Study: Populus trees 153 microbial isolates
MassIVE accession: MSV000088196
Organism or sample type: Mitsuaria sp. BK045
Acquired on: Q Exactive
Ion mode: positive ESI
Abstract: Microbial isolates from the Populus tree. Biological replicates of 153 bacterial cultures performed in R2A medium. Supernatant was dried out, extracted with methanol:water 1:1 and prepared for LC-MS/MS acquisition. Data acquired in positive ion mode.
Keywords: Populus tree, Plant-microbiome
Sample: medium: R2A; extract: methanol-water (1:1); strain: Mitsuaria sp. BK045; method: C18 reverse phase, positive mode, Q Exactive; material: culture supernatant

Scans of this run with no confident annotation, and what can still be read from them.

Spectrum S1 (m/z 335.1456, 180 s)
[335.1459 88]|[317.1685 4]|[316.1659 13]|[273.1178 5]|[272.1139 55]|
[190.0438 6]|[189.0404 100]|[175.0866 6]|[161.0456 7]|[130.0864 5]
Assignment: Likely Lipoyllysine, NC(CCCCNC(=O)CCCCC1CCSS1)C(=O)O (C14H26N2O3S2, [M+H]+). (p = 0.72).
Chance of each structure for C14H26N2O3S2 [M+H]+: Lipoyllysine, NC(CCCCNC(=O)CCCCC1CCSS1)C(=O)O: 72%; none of these: 28%
Annotated peaks: 130.0864 C6H12NO2+; 161.0456 C7H13S2+ loss of C7H14N2O3; 175.0866 C10H11N2O+ loss of C4H16O2S2; 189.0404 C8H13OS2+ loss of C6H14N2O2; 272.1139 C13H22NOS2+ loss of CH5NO2; 335.1459 C14H27N2O3S2+ (precursor)

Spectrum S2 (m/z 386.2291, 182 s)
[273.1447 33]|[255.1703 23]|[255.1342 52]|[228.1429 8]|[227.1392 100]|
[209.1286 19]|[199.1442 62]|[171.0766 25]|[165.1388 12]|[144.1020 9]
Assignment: C18H32N3O6+; most likely C18H31N3O6 as [M+H]+. No structure assigned. (p = 0.76).
Annotated peaks: 144.1020 C7H14NO2+; 165.1388 C10H17N2+; 171.0766 C7H11N2O3+; 199.1442 C10H19N2O2+ loss of C8H13NO4; 209.1286 C11H17N2O2+ loss of C7H15NO4; 227.1392 C11H19N2O3+ loss of C7H13NO3; 255.1342 C12H19N2O4+ loss of C6H13NO2; 255.1703 C13H23N2O3+ loss of C5H9NO3; 273.1447 C12H21N2O5+ loss of C6H11NO

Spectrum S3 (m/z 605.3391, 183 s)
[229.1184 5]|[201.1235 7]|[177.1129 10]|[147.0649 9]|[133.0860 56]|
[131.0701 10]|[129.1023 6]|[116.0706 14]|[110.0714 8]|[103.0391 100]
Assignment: Best ion formula, uncertain: C26H53O15+. A better scan would help confirm this. (p = 0.85).
Annotated peaks: 103.0391 C4H7O3+; 131.0701 C6H11O3+; 133.0860 C6H13O3+; 147.0649 C6H11O4+; 177.1129 C8H17O4+

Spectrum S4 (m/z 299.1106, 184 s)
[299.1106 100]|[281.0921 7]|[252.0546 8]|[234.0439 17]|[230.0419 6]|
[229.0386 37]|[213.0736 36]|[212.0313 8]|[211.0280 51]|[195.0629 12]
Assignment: Reads as calcium adduct ion (CaC12H23N2O2S+). (p = 0.52)

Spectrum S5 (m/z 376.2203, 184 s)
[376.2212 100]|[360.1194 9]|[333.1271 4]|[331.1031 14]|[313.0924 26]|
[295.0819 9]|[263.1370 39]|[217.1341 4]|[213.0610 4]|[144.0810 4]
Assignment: Ion formula C18H31N3NaO4+; adduct and structure open. Another ion of the same compound would help confirm this.

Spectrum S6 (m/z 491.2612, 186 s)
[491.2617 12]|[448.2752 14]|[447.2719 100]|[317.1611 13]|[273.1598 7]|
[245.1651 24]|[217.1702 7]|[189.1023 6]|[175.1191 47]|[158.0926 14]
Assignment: C23H35N6O6+; most likely C23H34N6O6 as [M+H]+. No structure assigned. (p = 0.90).
Annotated peaks: 158.0926 C6H12N3O2+; 175.1191 C6H15N4O2+; 189.1023 C11H13N2O+; 217.1702 C14H21N2+; 245.1651 C15H21N2O+; 273.1598 C16H21N2O2+; 317.1611 C16H21N4O3+ loss of C7H14N2O3; 447.2719 C22H35N6O4+ loss of CO2; 491.2617 C23H35N6O6+ (precursor)

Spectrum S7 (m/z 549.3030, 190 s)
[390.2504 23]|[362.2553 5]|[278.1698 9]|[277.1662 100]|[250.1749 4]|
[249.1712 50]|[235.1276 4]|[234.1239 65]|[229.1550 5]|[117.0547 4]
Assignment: Best ion formula, uncertain: C26H41N6O7+. A better scan would help confirm this. (p = 0.74).
Annotated peaks: 229.1550 C11H21N2O3+; 234.1239 C12H16N3O2+; 249.1712 C13H21N4O+; 277.1662 C14H21N4O2+; 362.2553 C19H32N5O2+ loss of C7H9NO5; 390.2504 C20H32N5O3+ loss of C6H9NO4

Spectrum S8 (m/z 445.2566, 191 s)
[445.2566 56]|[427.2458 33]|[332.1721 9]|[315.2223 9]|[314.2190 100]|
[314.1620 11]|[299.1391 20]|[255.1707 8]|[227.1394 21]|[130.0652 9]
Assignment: Losses from the precursor: H2O to 427.2458. Low-mass fragments fit 130.0652 C9H8N+.

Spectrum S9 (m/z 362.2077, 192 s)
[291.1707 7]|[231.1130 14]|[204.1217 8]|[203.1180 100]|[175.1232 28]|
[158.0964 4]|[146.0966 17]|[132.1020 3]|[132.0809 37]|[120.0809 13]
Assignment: C19H28N3O4+; most likely C19H27N3O4 as [M+H]+. No structure assigned. (p = 0.88).
Annotated peaks: 120.0809 C8H10N+; 132.0809 C9H10N+; 146.0966 C10H12N+; 175.1232 C11H15N2+ loss of C8H13NO4; 203.1180 C12H15N2O+ loss of C7H13NO3; 231.1130 C13H15N2O2+ loss of C6H13NO2; 291.1707 C16H23N2O3+ loss of C3H5NO

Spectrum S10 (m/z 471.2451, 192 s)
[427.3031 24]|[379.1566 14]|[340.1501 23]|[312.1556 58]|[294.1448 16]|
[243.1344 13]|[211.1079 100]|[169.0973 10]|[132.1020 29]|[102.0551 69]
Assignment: Low-mass fragments fit 169.0973 C8H13N2O2+, 132.1020 C6H14NO2+, 102.0551 C4H8NO2+. Ranked ion formulas (unconfirmed): C21H35N4O8+ (score 0.30, explains 83%).

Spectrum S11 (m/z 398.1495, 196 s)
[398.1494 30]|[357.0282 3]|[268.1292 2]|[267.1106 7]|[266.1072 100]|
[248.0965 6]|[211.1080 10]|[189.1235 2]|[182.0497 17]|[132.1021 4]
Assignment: Tentatively 2-Methylthioribosyl-trans-zeatin, CSc1nc(NCC=C(C)CO)c2ncn(C3OC(CO)C(O)C3O)c2n1 (C16H23N5O5S, [M+H]+). (p = 0.69).
Chance of each structure for C16H23N5O5S [M+H]+: 2-Methylthioribosyl-trans-zeatin, CSc1nc(NCC=C(C)CO)c2ncn(C3OC(CO)C(O)C3O)c2n1: 69%; none of these: 31%
Annotated peaks: 132.1021 C6H14NO2+; 182.0497 C6H8N5S+; 211.1080 C10H15N2O3+ loss of C6H9N3O2S; 248.0965 C11H14N5S+ loss of C5H10O5; 266.1072 C11H16N5OS+ loss of C5H8O4; 398.1494 C16H24N5O5S+ (precursor)

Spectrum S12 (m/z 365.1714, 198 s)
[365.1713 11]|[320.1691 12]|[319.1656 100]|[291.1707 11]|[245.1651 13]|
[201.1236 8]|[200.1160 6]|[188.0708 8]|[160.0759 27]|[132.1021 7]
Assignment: Best ion formula, uncertain: C18H25N2O6+. (p = 0.65).
Annotated peaks: 132.1021 C6H14NO2+; 160.0759 C10H10NO+; 188.0708 C11H10NO2+ loss of C7H15NO4; 201.1236 C9H17N2O3+ loss of C9H8O3; 245.1651 C15H21N2O+ loss of C3H4O5; 291.1707 C16H23N2O3+ loss of C2H2O3; 319.1656 C17H23N2O4+ loss of CH2O2; 365.1713 C18H25N2O6+ (precursor)

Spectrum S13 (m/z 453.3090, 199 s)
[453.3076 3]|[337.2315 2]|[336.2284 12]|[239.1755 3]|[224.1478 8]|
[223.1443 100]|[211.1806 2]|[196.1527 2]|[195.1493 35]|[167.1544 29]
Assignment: C23H41N4O5+; most likely C23H40N4O5 as [M+H]+. No structure assigned. (p = 0.73).
Annotated peaks: 167.1544 C10H19N2+; 195.1493 C11H19N2O+; 223.1443 C12H19N2O2+; 336.2284 C18H30N3O3+ loss of C5H11NO2; 453.3076 C23H41N4O5+ (precursor)

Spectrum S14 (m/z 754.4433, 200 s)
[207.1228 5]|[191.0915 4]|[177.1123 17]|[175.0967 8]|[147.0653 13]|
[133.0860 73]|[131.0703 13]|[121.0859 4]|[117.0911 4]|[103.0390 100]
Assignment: C32H68NO18+; most likely C32H64O18 as [M+NH4]+. No structure assigned. (p = 0.87).
Annotated peaks: 103.0390 C4H7O3+; 131.0703 C6H11O3+; 133.0860 C6H13O3+; 147.0653 C6H11O4+; 175.0967 C8H15O4+; 177.1123 C8H17O4+; 191.0915 C8H15O5+; 207.1228 C9H19O5+

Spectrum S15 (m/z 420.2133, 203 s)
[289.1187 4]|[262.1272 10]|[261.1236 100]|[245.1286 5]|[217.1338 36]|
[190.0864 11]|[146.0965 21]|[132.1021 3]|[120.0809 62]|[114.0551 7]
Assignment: C21H30N3O6+; most likely C21H29N3O6 as [M+H]+. No structure assigned. (p = 0.89).
Annotated peaks: 114.0551 C5H8NO2+; 120.0809 C8H10N+; 146.0965 C10H12N+; 190.0864 C11H12NO2+; 217.1338 C13H17N2O+; 245.1286 C14H17N2O2+ loss of C7H13NO4; 261.1236 C14H17N2O3+ loss of C7H13NO3; 289.1187 C15H17N2O4+ loss of C6H13NO2

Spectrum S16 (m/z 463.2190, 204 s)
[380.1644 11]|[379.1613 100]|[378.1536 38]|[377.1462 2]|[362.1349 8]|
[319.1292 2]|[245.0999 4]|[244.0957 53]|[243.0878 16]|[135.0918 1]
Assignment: Ranked ion formulas (unconfirmed): C22H31N4O7+ (score 0.42, explains 88%).

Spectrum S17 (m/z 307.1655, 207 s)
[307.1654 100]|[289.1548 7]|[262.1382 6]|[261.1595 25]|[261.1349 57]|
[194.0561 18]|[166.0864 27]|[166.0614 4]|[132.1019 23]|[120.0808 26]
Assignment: C16H23N2O4+; most likely C16H22N2O4 as [M+H]+. No structure assigned. Likely class: Carboxylic acids and derivatives. (p = 0.93).
Annotated peaks: 120.0808 C8H10N+ loss of C8H13NO4; 132.1019 C6H14NO2+ loss of C10H9NO2; 166.0864 C9H12NO2+ loss of C7H11NO2; 261.1595 C15H21N2O2+ loss of CH2O2; 289.1548 C16H21N2O3+ loss of H2O; 307.1654 C16H23N2O4+ (precursor)

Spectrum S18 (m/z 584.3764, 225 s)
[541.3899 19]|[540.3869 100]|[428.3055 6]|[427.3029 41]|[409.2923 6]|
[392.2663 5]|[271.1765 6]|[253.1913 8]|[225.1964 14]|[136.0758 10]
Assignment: Losses from the precursor: CO2 to 540.3869. Low-mass fragments fit 136.0758 C8H10NO+.

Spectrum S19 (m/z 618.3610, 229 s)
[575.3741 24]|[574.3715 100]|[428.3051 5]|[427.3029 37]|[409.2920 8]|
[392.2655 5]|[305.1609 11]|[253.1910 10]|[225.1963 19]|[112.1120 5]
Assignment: C30H48N7O7+; most likely C30H47N7O7 as [M+H]+. No structure assigned. (p = 0.70).
Annotated peaks: 112.1120 C7H14N+; 225.1963 C13H25N2O+; 253.1910 C14H25N2O2+; 305.1609 C15H21N4O3+; 427.3029 C20H39N6O4+ loss of C10H9NO3; 574.3715 C29H48N7O5+ loss of CO2

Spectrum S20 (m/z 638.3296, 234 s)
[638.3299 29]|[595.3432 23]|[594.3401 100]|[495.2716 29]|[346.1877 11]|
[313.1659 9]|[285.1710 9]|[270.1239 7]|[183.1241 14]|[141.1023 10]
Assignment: Best ion formula, uncertain: C32H44N7O7+. (p = 0.69).
Annotated peaks: 141.1023 C7H13N2O+; 183.1241 C8H15N4O+; 270.1239 C15H16N3O2+; 285.1710 C16H21N4O+; 313.1659 C17H21N4O2+; 346.1877 C17H24N5O3+; 495.2716 C26H35N6O4+ loss of C6H9NO3; 594.3401 C31H44N7O5+ loss of CO2; 638.3299 C32H44N7O7+ (precursor)

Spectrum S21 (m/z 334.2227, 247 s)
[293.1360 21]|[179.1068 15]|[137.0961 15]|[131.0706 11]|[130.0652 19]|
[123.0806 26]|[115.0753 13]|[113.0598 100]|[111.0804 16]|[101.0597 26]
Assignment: C16H32NO6+; most likely C16H28O6 as [M+NH4]+. No structure assigned. (p = 0.85).
Annotated peaks: 101.0597 C5H9O2+; 111.0804 C7H11O+; 113.0598 C6H9O2+; 115.0753 C6H11O2+; 123.0806 C8H11O+; 131.0706 C6H11O3+; 137.0961 C9H13O+ loss of C7H19NO5; 179.1068 C11H15O2+ loss of C5H17NO4

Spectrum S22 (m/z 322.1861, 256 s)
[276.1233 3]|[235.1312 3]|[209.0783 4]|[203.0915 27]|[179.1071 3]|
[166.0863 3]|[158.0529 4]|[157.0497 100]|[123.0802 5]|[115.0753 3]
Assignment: C14H28NO7+; most likely C14H24O7 as [M+NH4]+. No structure assigned. (p = 0.87).
Annotated peaks: 123.0802 C8H11O+ loss of C6H17NO6; 157.0497 C7H9O4+ loss of C7H19NO3; 203.0915 C9H15O5+ loss of C5H13NO2

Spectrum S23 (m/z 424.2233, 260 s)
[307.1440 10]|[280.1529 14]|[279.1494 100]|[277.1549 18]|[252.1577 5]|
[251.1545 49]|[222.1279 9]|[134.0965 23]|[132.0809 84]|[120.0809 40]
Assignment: C24H30N3O4+; most likely C24H29N3O4 as [M+H]+. No structure assigned. Likely class: Carboxylic acids and derivatives. (p = 0.85).
Annotated peaks: 120.0809 C8H10N+; 132.0809 C9H10N+; 134.0965 C9H12N+; 222.1279 C16H16N+; 251.1545 C17H19N2+ loss of C7H11NO4; 277.1549 C15H21N2O3+ loss of C9H9NO; 279.1494 C18H19N2O+ loss of C6H11NO3; 307.1440 C19H19N2O2+ loss of C5H11NO2

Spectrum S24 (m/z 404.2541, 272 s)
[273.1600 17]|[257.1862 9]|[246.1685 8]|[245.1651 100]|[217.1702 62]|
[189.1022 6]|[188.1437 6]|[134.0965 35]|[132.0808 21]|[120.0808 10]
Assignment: C22H34N3O4+; most likely C22H33N3O4 as [M+H]+. No structure assigned. Likely class: Carboxylic acids and derivatives. (p = 0.88).
Annotated peaks: 120.0808 C8H10N+; 132.0808 C9H10N+; 134.0965 C9H12N+; 188.1437 C13H18N+; 189.1022 C11H13N2O+; 217.1702 C14H21N2+ loss of C8H13NO4; 245.1651 C15H21N2O+ loss of C7H13NO3; 257.1862 C13H25N2O3+ loss of C9H9NO; 273.1600 C16H21N2O2+ loss of C6H13NO2

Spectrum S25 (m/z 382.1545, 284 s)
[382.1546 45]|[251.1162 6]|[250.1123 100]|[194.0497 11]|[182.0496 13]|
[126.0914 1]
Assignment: Likely CSc1nc(NCC=C(C)C)c2ncn(C3OC(CO)C(O)C3O)c2n1 (C16H23N5O4S, [M+H]+). Likely class: Purine nucleosides. (p = 0.74).
Chance of each structure for C16H23N5O4S [M+H]+: CSc1nc(NCC=C(C)C)c2ncn(C3OC(CO)C(O)C3O)c2n1: 74%; none of these: 26%
Annotated peaks: 182.0496 C6H8N5S+; 194.0497 C7H8N5S+ loss of C9H16O4; 250.1123 C11H16N5S+ loss of C5H8O4; 382.1546 C16H24N5O4S+ (precursor)

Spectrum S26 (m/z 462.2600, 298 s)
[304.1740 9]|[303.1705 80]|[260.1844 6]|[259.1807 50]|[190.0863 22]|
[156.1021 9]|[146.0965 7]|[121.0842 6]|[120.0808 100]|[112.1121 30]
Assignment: C24H36N3O6+; most likely C24H35N3O6 as [M+H]+. No structure assigned. Likely class: Carboxylic acids and derivatives. (p = 0.87).
Annotated peaks: 112.1121 C7H14N+; 120.0808 C8H10N+; 146.0965 C10H12N+; 156.1021 C8H14NO2+; 190.0863 C11H12NO2+; 259.1807 C16H23N2O+; 303.1705 C17H23N2O3+ loss of C7H13NO3

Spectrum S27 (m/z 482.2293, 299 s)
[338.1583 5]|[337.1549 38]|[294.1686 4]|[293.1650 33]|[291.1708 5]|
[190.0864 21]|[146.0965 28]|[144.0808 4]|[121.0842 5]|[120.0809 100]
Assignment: C26H32N3O6+; most likely C26H31N3O6 as [M+H]+. No structure assigned. (p = 0.87).
Annotated peaks: 120.0809 C8H10N+; 144.0808 C10H10N+; 146.0965 C10H12N+; 190.0864 C11H12NO2+; 291.1708 C16H23N2O3+ loss of C10H9NO3; 293.1650 C19H21N2O+ loss of C7H11NO5; 337.1549 C20H21N2O3+ loss of C6H11NO3

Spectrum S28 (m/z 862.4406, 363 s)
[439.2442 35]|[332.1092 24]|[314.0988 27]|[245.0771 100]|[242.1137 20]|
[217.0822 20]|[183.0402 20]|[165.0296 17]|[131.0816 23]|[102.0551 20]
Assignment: Low-mass fragments fit 131.0816 C5H11N2O2+, 102.0551 C4H8NO2+.

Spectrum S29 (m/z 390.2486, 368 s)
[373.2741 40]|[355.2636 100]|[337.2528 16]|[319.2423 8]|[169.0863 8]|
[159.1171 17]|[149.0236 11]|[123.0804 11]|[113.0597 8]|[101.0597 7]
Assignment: Best ion formula, uncertain: C19H36NO7+. A better scan would help confirm this. Much of the strong signal is not assigned to this ion.

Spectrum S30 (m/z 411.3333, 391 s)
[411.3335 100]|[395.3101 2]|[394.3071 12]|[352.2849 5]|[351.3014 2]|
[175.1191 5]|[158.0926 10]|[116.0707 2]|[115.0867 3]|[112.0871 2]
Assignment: A weak lead: FA 16:1 amide of arginine, C22H42N4O3, [M+H]+. (p = 0.64).
Annotated peaks: 112.0871 C5H10N3+; 115.0867 C5H11N2O+; 116.0707 C5H10NO2+; 158.0926 C6H12N3O2+; 175.1191 C6H15N4O2+; 351.3014 C21H39N2O2+ loss of CH4N2O; 352.2849 C21H38NO3+ loss of CH5N3; 394.3071 C22H40N3O3+ loss of NH3; 411.3335 C22H43N4O3+ (precursor)

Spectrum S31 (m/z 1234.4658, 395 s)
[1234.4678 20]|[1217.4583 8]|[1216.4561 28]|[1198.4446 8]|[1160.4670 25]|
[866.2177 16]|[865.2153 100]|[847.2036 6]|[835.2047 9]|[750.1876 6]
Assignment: Losses from the precursor: H2O to 1216.4561, C2H2O3 to 1160.4670.

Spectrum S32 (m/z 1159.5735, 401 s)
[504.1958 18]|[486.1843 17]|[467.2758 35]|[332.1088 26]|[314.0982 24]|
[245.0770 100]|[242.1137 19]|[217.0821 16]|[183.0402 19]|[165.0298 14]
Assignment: No confident match or formula.

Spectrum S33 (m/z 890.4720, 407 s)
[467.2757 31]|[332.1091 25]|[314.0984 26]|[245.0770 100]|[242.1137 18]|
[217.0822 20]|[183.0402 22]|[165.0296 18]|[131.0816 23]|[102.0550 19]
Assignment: Best ion formula, uncertain: C39H68N7O16+. (p = 0.59).
Annotated peaks: 102.0550 C4H8NO2+; 131.0816 C5H11N2O2+; 165.0296 C7H5N2O3+; 183.0402 C7H7N2O4+; 217.0822 C8H13N2O5+; 242.1137 C10H16N3O4+; 245.0770 C9H13N2O6+; 314.0984 C12H16N3O7+; 332.1091 C12H18N3O8+

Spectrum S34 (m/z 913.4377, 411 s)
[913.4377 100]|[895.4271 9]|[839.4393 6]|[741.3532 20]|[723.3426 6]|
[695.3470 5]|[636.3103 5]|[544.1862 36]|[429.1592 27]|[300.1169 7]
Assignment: Best ion formula, uncertain: C40H69N2O21+. Another ion of the same compound would help confirm this. (p = 0.56).
Annotated peaks: 429.1592 C29H21N2O2+; 544.1862 C20H34NO16+; 636.3103 C28H48N2O14+•; 723.3426 C33H55O17+ loss of C7H14N2O4; 741.3532 C33H57O18+ loss of C7H12N2O3; 839.4393 C38H67N2O18+ loss of C2H2O3; 895.4271 C40H67N2O20+ loss of H2O; 913.4377 C40H69N2O21+ (precursor)
